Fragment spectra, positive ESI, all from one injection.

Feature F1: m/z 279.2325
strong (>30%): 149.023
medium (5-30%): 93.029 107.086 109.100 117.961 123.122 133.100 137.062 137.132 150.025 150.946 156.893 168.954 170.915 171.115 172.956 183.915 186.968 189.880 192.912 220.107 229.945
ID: Ion formula probably C18H31O2+. Some main peaks are unassigned, so the spectrum may be mixed. Observed at 483 s.

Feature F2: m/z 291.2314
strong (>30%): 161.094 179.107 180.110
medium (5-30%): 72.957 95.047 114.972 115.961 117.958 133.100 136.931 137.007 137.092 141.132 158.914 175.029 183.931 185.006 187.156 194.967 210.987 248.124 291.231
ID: Ion formula probably C19H31O2+. Some main peaks are unassigned, so the spectrum may be mixed. Observed at 487 s.

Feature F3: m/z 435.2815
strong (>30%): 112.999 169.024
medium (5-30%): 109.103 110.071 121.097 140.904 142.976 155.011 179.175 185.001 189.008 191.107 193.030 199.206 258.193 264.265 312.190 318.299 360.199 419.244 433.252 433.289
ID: Low-mass fragments fit 109.103 C8H13+. Formula: undetermined. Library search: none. Observed at 486 s.

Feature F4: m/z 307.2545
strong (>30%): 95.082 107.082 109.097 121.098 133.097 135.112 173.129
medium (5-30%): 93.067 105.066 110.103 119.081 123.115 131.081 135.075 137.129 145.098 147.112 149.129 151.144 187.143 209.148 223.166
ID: Formula: undetermined. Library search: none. Observed at 545 s.

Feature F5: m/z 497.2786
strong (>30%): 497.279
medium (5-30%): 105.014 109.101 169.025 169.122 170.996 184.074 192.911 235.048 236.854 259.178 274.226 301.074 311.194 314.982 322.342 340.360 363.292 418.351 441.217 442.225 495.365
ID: Neutral losses: C4H8 to 441.217. Formula: undetermined. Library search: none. Observed at 493 s.

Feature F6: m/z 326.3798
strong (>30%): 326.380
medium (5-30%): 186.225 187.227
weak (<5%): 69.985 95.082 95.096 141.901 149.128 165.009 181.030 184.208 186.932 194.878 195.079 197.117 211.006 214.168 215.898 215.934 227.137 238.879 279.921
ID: Ion formula probably C22H48N+. Observed at 469 s.

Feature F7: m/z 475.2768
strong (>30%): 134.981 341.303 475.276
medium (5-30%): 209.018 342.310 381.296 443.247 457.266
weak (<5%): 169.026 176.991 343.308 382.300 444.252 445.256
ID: Tentatively CCCCCCCCCCCCCCCCCC(=O)OCC(O)COP(=O)(O)OC or a related isomer (C22H45O7P, [M+Na]+). Class: Glycerophospholipids. Observed at 454 s.
Assigned peaks: 134.981 CH5NaO4P+; 209.018 C4H11NaO6P+; 341.303 C21H41O3+; 381.296 C21H42NaO4+ loss of CH3O3P; 457.266 C22H43NaO6P+ loss of H2O; 475.276 C22H45NaO7P+ (precursor)
Chance of each structure for C22H45O7P [M+Na]+: CCCCCCCCCCCCCCCCCC(=O)OCC(O)COP(=O)(O)OC, p=0.34; CCCCCCCCCCCCCCCCCC(=O)OC(CO)COP(=O)(O)OC (in silico), p=0.04; not listed, p=0.62

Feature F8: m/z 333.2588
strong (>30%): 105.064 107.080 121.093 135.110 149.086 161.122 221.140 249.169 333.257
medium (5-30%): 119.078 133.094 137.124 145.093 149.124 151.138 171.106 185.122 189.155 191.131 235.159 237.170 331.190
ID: Formula: undetermined. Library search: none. Observed at 569 s.

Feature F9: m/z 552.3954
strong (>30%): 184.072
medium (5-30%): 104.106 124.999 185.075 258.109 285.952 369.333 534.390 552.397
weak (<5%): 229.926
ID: Tentatively the lipid LPC 20:0 (C28H58NO7P, [M+H]+). Observed at 465 s.
Assigned peaks: 104.106 C5H14NO+; 124.999 C2H6O4P+; 184.072 C5H15NO4P+; 258.109 C8H21NO6P+; 369.333 C23H45O3+; 534.390 C28H57NO6P+ loss of H2O; 552.397 C28H59NO7P+ (precursor)

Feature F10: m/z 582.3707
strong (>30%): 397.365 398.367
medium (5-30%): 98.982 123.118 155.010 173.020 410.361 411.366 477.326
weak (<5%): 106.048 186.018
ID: Probably LPS 22:0, C28H56NO9P, as [M+H]+. This scan alone may not settle the call. Observed at 511 s.
Assigned peaks: 123.118 C9H15+; 155.010 C3H8O5P+; 173.020 C3H10O6P+; 397.365 C25H49O3+; 410.361 C25H48NO3+; 477.326 C28H45O6+

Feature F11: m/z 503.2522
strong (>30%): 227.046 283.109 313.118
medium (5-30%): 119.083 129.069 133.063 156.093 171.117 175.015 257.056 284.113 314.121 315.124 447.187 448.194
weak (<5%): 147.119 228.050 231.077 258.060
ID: Ion formula probably C28H40O6P+. Observed at 524 s.
Assigned peaks: 129.069 C10H9+; 133.063 C9H9O+; 147.119 C11H15+; 171.117 C13H15+; 175.015 C6H8O4P+; 227.046 C10H12O4P+; 231.077 C10H16O4P+; 257.056 C11H14O5P+; 283.109 C14H20O4P+; 313.118 C15H22O5P+

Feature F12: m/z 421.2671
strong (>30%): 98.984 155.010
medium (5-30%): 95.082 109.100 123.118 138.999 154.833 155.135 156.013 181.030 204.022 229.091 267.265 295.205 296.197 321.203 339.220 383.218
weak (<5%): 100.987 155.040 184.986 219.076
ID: Ion formula probably C21H42O6P+. This scan alone may not settle the call. Observed at 484 s.
Assigned peaks: 98.984 H4O4P+; 109.100 C8H13+; 123.118 C9H15+; 155.010 C3H8O5P+; 219.076 C9H16O4P+; 295.205 C14H32O4P+

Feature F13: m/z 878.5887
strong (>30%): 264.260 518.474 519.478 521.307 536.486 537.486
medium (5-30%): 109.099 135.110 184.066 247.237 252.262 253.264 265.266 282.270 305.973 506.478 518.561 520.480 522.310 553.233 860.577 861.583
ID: Ion formula probably C47H86NNaO10P+. Another ion of the same compound would help confirm this. Observed at 549 s.
Assigned peaks: 518.561 C36H72N+; 860.577 C47H84NNaO9P+ loss of H2O

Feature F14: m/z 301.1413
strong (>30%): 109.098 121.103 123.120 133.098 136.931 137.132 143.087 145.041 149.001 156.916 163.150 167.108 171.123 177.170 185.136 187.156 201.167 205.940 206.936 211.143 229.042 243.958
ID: Ion formula probably C16H22NaO4+. Some main peaks are unassigned, so the spectrum may be mixed. Observed at 467 s.

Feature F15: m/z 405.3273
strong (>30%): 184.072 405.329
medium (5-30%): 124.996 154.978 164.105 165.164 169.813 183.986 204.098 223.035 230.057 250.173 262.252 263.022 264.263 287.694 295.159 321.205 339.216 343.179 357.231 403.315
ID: Low-mass fragments fit 165.164 C12H21+. Formula: undetermined. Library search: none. Observed at 565 s.

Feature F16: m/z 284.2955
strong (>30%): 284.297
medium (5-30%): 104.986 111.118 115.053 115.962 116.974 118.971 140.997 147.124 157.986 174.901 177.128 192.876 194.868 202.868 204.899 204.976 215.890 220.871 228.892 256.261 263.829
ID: Ion formula probably C18H38NO+. Observed at 538 s.

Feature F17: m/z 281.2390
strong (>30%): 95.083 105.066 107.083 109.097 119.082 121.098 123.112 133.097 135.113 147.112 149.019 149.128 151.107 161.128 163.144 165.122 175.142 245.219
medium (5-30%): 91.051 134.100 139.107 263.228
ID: Neutral losses: H2O to 263.228, 2 H2O to 245.219. Formula: undetermined. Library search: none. Observed at 521 s.

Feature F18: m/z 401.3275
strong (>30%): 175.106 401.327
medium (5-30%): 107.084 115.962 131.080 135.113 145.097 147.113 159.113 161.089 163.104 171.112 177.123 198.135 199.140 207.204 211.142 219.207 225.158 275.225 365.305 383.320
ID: Neutral losses: H2O to 383.320, 2 H2O to 365.305. Low-mass fragments fit 131.080 C5H11N2O2+. Formula: undetermined. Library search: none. Observed at 577 s.

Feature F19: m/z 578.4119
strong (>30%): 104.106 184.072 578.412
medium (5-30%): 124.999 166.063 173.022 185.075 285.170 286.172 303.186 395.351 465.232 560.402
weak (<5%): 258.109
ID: Tentatively the lipid LPC 22:1 (C30H60NO7P, [M+H]+). This scan alone may not settle the call. Observed at 478 s.
Assigned peaks: 104.106 C5H14NO+; 124.999 C2H6O4P+; 166.063 C5H13NO3P+; 184.072 C5H15NO4P+; 258.109 C8H21NO6P+; 395.351 C25H47O3+; 560.402 C30H59NO6P+ loss of H2O; 578.412 C30H61NO7P+ (precursor)

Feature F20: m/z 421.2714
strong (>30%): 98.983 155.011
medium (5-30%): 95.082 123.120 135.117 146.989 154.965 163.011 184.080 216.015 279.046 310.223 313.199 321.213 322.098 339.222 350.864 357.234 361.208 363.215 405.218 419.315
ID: Ion formula probably C21H42O6P+. Some main peaks are unassigned, so the spectrum may be mixed. Observed at 492 s.

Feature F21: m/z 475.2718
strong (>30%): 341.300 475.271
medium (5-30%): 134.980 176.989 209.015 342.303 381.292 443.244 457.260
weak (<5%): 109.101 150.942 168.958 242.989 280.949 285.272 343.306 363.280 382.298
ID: Neutral losses: H2O to 457.260, CH4O to 443.244. Formula: undetermined. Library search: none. Observed at 456 s.

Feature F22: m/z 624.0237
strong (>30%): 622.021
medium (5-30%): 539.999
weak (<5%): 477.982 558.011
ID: Likely inorganic or metal-containing ion. This scan alone may not settle the call. Observed at 531 s.

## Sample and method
Source: Homo sapiens
Instrument: maXis
Method: organic extract, maXis
Material: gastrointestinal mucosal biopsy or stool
Title: Human dataset
